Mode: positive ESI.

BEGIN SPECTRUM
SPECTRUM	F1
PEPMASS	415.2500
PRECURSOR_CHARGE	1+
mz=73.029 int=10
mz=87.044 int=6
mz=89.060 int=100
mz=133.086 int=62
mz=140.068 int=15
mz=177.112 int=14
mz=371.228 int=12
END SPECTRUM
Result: Low-mass fragments fit 89.060 C4H9O2+, 87.044 C4H7O2+, 73.029 C3H5O2+. Elutes at 74 s.

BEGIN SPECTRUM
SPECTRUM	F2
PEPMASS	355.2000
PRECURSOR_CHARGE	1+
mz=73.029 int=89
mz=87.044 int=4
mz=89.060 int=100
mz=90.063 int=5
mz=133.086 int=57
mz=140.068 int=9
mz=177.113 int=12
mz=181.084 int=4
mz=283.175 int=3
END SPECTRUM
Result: Low-mass fragments fit 89.060 C4H9O2+, 73.029 C3H5O2+. Elutes at 75 s.

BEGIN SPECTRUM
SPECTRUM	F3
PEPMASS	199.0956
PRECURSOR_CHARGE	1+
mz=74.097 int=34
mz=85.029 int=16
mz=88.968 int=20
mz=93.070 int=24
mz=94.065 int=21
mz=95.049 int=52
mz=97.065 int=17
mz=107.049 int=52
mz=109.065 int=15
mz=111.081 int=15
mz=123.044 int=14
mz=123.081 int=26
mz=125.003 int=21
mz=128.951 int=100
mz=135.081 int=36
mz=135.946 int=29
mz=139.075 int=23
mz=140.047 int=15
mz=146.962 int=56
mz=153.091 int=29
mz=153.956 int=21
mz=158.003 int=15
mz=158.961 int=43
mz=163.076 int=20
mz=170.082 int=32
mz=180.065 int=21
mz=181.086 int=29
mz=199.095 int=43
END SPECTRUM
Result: Composition C10H15O4+; not identified further. A better scan would help confirm this. Elutes at 77 s.

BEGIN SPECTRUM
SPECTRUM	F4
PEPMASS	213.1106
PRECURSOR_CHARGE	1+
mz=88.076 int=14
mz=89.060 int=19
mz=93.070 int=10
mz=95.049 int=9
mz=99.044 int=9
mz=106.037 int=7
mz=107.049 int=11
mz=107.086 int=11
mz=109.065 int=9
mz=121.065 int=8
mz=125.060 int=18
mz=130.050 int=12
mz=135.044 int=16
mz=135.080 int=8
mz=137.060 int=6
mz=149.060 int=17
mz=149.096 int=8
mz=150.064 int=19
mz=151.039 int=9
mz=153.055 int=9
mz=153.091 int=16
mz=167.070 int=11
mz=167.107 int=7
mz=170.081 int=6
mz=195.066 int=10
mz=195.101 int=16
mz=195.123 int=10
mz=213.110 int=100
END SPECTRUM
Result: Precursor loses H2O to 195.101. Low-mass fragments fit 153.055 C8H9O3+, 149.096 C10H13O+, 121.065 C8H9O+, 109.065 C7H9O+, 107.086 C8H11+, 93.070 C7H9+, 89.060 C4H9O2+, 88.076 C4H10NO+. Elutes at 77 s.

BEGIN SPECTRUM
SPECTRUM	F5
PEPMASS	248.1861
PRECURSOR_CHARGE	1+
mz=58.066 int=9
mz=81.070 int=5 C6H9+
mz=85.065 int=61 C5H9O+
mz=93.070 int=10 C7H9+
mz=95.049 int=5 C6H7O+
mz=95.086 int=11 C7H11+
mz=107.086 int=15 C8H11+
mz=109.065 int=14 C7H9O+
mz=111.081 int=13 C7H11O+
mz=121.101 int=24
mz=124.087 int=30
mz=125.060 int=4 C7H9O2+
mz=125.096 int=8 C8H13O+
mz=129.055 int=10 C6H9O3+
mz=139.112 int=14 C9H15O+
mz=149.096 int=13 C10H13O+
mz=153.091 int=14 C9H13O2+
mz=155.070 int=11
mz=161.096 int=11
mz=167.107 int=100 C10H15O2+
mz=168.110 int=8
mz=170.081 int=7
mz=185.117 int=36 C10H17O3+
mz=195.065 int=9
mz=195.102 int=16
mz=213.076 int=13
mz=213.112 int=13
mz=224.928 int=8
END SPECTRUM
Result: Likely formula C12H22O4 ([M+NH4]+, ion C12H26NO4+). (p = 0.82). Elutes at 78 s.

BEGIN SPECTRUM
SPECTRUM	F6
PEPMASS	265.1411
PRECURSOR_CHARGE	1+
mz=87.044 int=3 C4H7O2+
mz=89.060 int=1 C4H9O2+
mz=99.044 int=1 C5H7O2+
mz=111.080 int=1 C7H11O+
mz=193.098 int=1
mz=225.110 int=4 C10H18NaO4+
mz=265.141 int=100 precursor
END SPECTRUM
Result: Tentative composition C13H22NaO4+. (p = 0.54). Elutes at 78 s.

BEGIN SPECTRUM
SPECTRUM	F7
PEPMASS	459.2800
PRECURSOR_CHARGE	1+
mz=73.029 int=27 C3H5O2+
mz=89.060 int=100 C4H9O2+ (*CCOCCO)
mz=133.086 int=62 C6H13O3+ (*CCOCCOCCO)
mz=140.068 int=24
mz=177.112 int=12 C8H17O4+ (*CCOCCOCCOCCO)
mz=415.253 int=10 C18H39O10+
mz=445.796 int=3
END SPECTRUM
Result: [M+H]+ of C20H42O11, probably decaethylene glycol, OCCOCCOCCOCCOCCOCCOCCOCCOCCOCCO. (p = 0.75). Elutes at 80 s.
Ranked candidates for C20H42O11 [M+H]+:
- decaethylene glycol, OCCOCCOCCOCCOCCOCCOCCOCCOCCOCCO: 0.75
- other: 0.25

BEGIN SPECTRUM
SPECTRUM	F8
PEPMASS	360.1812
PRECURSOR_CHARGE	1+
mz=85.029 int=20 C4H5O2+
mz=102.091 int=15
mz=105.034 int=36 C7H5O+
mz=106.037 int=3
mz=127.039 int=8 C6H7O3+
mz=145.050 int=15 C6H9O4+
mz=149.060 int=20 C9H9O2+
mz=163.075 int=100 C10H11O2+
mz=164.079 int=13
END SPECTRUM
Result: Likely formula C20H22O5 ([M+NH4]+, ion C20H26NO5+). (p = 0.90). Elutes at 80 s.
Ranked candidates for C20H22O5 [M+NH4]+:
- Di(propylene glycol) dibenzoate, CC(COCC(C)OC(=O)c1ccccc1)OC(=O)c1ccccc1: 0.30
- 2-(2-benzoyloxypropoxy)propyl benzoate, CC(COC(=O)c1ccccc1)OCC(C)OC(=O)c1ccccc1: 0.14
- 3-(3-benzoyloxypropoxy)propyl benzoate, O=C(OCCCOCCCOC(=O)c1ccccc1)c1ccccc1: 0.08
- 2-(1-benzoyloxypropan-2-yloxy)propyl benzoate, CC(COC(=O)c1ccccc1)OC(C)COC(=O)c1ccccc1: 0.07
- other: 0.41

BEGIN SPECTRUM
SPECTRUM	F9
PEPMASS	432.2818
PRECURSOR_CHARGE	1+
mz=87.044 int=8 C4H7O2+
mz=89.060 int=100 C4H9O2+ (*CCOCCO)
mz=90.063 int=4
mz=133.086 int=68 C6H13O3+ (*CCOCCOCCO)
mz=134.089 int=4
mz=140.068 int=13
mz=177.112 int=17 C8H17O4+ (*CCOCCOCCOCCO)
mz=221.139 int=4 C10H21O5+ (*CCOCCOCCOCCOCCO)
mz=415.254 int=13 C18H39O10+
END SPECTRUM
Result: [M+NH4]+ of C18H38O10, probably Nonaethylene glycol, OCCOCCOCCOCCOCCOCCOCCOCCOCCO. Class: Organooxygen compounds. (p = 0.87). Elutes at 80 s.
Ranked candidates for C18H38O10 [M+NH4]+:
- Nonaethylene glycol, OCCOCCOCCOCCOCCOCCOCCOCCOCCO: 0.87
- other: 0.13

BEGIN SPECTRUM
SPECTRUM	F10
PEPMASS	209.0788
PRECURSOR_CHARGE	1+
mz=71.050 int=6 C4H7O+
mz=81.070 int=4 C6H9+
mz=84.960 int=15
mz=87.044 int=40 C4H7O2+
mz=93.070 int=8 C7H9+
mz=95.049 int=5 C6H7O+
mz=99.044 int=10 C5H7O2+
mz=107.085 int=5 C8H11+
mz=109.065 int=20 C7H9O+
mz=109.101 int=4
mz=121.102 int=5
mz=123.080 int=9 C8H11O+
mz=125.986 int=4
mz=127.075 int=5 C7H11O2+
mz=131.086 int=4
mz=143.997 int=9
mz=145.086 int=4 C7H13O3+
mz=149.060 int=13 C9H9O2+
mz=149.096 int=10
mz=151.076 int=25 C9H11O2+
mz=151.112 int=7
mz=155.107 int=15
mz=163.018 int=5
mz=175.097 int=18
mz=184.969 int=6
mz=191.107 int=4
mz=192.101 int=7
mz=209.079 int=100 precursor
END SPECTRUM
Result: Tentative composition C9H14NaO4+. A better scan would help confirm this. (p = 0.66). Elutes at 80 s.

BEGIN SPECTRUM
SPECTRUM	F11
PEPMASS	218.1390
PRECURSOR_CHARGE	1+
mz=72.081 int=8
mz=83.049 int=8 C5H7O+
mz=85.029 int=5 C4H5O2+
mz=87.044 int=100 C4H7O2+
mz=95.049 int=10 C6H7O+
mz=95.086 int=10 C7H11+
mz=97.065 int=7 C6H9O+
mz=101.060 int=7 C5H9O2+
mz=111.044 int=6 C6H7O2+
mz=119.085 int=7 C9H11+
mz=123.080 int=17 C8H11O+
mz=125.060 int=16 C7H9O2+
mz=131.001 int=12
mz=137.060 int=10 C8H9O2+
mz=139.075 int=6 C8H11O2+
mz=141.091 int=5 C8H13O2+
mz=147.081 int=6 C10H11O+
mz=149.012 int=36
mz=155.070 int=9 C8H11O3+
mz=165.091 int=11 C10H13O2+
mz=167.022 int=8
mz=173.081 int=5 C8H13O4+
mz=177.007 int=32
mz=181.086 int=6
mz=182.090 int=7
mz=183.102 int=26 C10H15O3+
mz=194.944 int=6
mz=195.017 int=7
END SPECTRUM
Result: Likely formula C10H16O4 ([M+NH4]+, ion C10H20NO4+). (p = 0.81). Elutes at 81 s.

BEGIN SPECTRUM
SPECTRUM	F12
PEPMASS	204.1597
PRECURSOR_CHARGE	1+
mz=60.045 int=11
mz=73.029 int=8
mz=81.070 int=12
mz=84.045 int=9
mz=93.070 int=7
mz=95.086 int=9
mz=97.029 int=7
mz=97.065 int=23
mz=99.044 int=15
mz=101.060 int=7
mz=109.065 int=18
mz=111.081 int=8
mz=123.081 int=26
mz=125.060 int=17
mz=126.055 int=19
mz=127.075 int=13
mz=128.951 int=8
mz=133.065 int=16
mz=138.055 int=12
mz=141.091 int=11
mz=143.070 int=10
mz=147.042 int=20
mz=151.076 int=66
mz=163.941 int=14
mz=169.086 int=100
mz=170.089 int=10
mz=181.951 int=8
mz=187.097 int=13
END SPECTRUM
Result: Tentative composition C10H22NO3+. Some main peaks are unassigned, so the spectrum may be mixed. Elutes at 81 s.

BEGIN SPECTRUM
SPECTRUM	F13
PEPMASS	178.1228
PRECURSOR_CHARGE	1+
mz=56.965 int=2
mz=58.066 int=19 C3H8N+
mz=59.073 int=2
mz=73.029 int=8
mz=89.060 int=1
mz=91.054 int=9 C7H7+
mz=119.049 int=43 C8H7O+
mz=120.053 int=4
mz=128.951 int=2
mz=131.002 int=2
mz=142.095 int=2
mz=146.962 int=2
mz=149.012 int=9
mz=167.023 int=2
mz=178.123 int=100 precursor
END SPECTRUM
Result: Likely formula C11H16NO ([M]+, ion C11H16NO+). (p = 0.81). Elutes at 84 s.
Ranked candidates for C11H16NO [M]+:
- trimethyl(phenacyl)azanium, C[N+](C)(C)CC(=O)c1ccccc1: 0.51
- other: 0.49

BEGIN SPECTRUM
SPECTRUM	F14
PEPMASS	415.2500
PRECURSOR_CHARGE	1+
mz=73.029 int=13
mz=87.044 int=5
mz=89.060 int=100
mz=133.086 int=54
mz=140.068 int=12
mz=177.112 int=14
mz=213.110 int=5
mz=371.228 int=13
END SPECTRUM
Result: Low-mass fragments fit 89.060 C4H9O2+, 87.044 C4H7O2+, 73.029 C3H5O2+. Elutes at 85 s.

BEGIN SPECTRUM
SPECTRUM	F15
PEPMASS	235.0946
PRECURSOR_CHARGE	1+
mz=57.070 int=10 C4H9+
mz=81.070 int=8 C6H9+
mz=87.044 int=7 C4H7O2+
mz=95.049 int=13 C6H7O+
mz=99.044 int=11 C5H7O2+
mz=107.086 int=9 C8H11+
mz=111.081 int=12 C7H11O+
mz=121.065 int=7 C8H9O+
mz=122.060 int=26
mz=124.076 int=7
mz=135.080 int=10 C9H11O+
mz=137.060 int=10 C8H9O2+
mz=139.075 int=9 C8H11O2+
mz=141.091 int=7 C8H13O2+
mz=149.012 int=7
mz=153.091 int=26 C9H13O2+
mz=155.070 int=17 C8H11O3+
mz=155.107 int=18 C9H15O2+
mz=163.076 int=8 C10H11O2+
mz=177.054 int=9
mz=179.107 int=9
mz=181.086 int=41 C10H13O3+
mz=195.063 int=30 C8H12NaO4+
mz=199.096 int=41 C10H15O4+
mz=201.076 int=17
mz=201.112 int=7
mz=213.043 int=9
mz=235.094 int=100 precursor
END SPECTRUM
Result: Likely formula C11H16O4 ([M+Na]+, ion C11H16NaO4+). A better scan would help confirm this. (p = 0.75). Elutes at 85 s.

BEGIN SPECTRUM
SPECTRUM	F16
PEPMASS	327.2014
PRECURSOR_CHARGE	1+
mz=87.044 int=4
mz=89.060 int=100 C4H9O2+
mz=90.063 int=4
mz=133.086 int=53 C6H13O3+
mz=177.112 int=11 C8H17O4+
mz=283.175 int=9 C12H27O7+
mz=327.202 int=4 precursor
END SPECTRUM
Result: Tentatively heptaethylene glycol, OCCOCCOCCOCCOCCOCCOCCO (C14H30O8, [M+H]+). Class: Organooxygen compounds. (p = 0.59). Elutes at 86 s.
Ranked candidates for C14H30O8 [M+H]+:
- heptaethylene glycol, OCCOCCOCCOCCOCCOCCOCCO: 0.59
- other: 0.41

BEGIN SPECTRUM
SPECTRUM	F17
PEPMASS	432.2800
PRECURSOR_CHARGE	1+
mz=87.044 int=8 C4H7O2+
mz=89.060 int=100 C4H9O2+ (*CCOCCO)
mz=90.063 int=4
mz=127.039 int=4 C6H7O3+
mz=133.086 int=68 C6H13O3+ (*CCOCCOCCO)
mz=134.089 int=4
mz=140.068 int=4
mz=177.112 int=17 C8H17O4+ (*CCOCCOCCOCCO)
mz=283.175 int=4
mz=415.254 int=14 C18H39O10+
END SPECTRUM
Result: [M+NH4]+ of C18H38O10, probably Nonaethylene glycol, OCCOCCOCCOCCOCCOCCOCCOCCOCCO. (p = 0.87). Elutes at 97 s.
Ranked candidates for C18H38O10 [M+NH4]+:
- Nonaethylene glycol, OCCOCCOCCOCCOCCOCCOCCOCCOCCO: 0.87
- other: 0.13

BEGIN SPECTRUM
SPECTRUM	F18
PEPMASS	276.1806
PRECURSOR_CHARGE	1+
mz=87.044 int=17 C4H7O2+
mz=93.070 int=14 C7H9+
mz=95.049 int=29 C6H7O+
mz=95.086 int=22 C7H11+
mz=97.065 int=17 C6H9O+
mz=99.044 int=54 C5H7O2+
mz=109.065 int=28 C7H9O+
mz=111.081 int=15 C7H11O+
mz=123.081 int=16 C8H11O+
mz=139.075 int=51 C8H11O2+
mz=141.091 int=17 C8H13O2+
mz=153.091 int=14
mz=155.070 int=14
mz=159.102 int=16 C8H15O3+
mz=163.112 int=20 C11H15O+
mz=165.091 int=33 C10H13O2+
mz=167.070 int=33
mz=177.091 int=22 C11H13O2+
mz=181.086 int=36 C10H13O3+
mz=195.102 int=37 C11H15O3+
mz=205.086 int=17
mz=205.122 int=14 C13H17O2+
mz=223.097 int=27
mz=223.133 int=24 C13H19O3+
mz=235.094 int=19
mz=241.107 int=100
mz=242.111 int=14
mz=259.118 int=17
END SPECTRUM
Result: Composition C13H26NO5+; not identified further. Another ion of the same compound would help confirm this. (p = 0.94). Elutes at 99 s.

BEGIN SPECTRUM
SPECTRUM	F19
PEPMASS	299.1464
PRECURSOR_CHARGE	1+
mz=87.044 int=28 C4H7O2+
mz=89.060 int=100 C4H9O2+
mz=99.044 int=3
mz=133.086 int=52 C6H13O3+
mz=175.097 int=4 C8H15O4+
mz=177.112 int=16 C8H17O4+
mz=239.149 int=3
mz=251.125 int=3
mz=281.136 int=8 C13H22NaO5+
mz=283.175 int=44
mz=299.146 int=83 precursor
END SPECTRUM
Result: Likely formula C13H24O6 ([M+Na]+, ion C13H24NaO6+). A better scan would help confirm this. (p = 0.85). Elutes at 99 s.

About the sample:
Organism: Homo sapiens
Instrument: Q Exactive
Time: day 1
Extract: ethanol-water (9:1)
Material: feces
Method: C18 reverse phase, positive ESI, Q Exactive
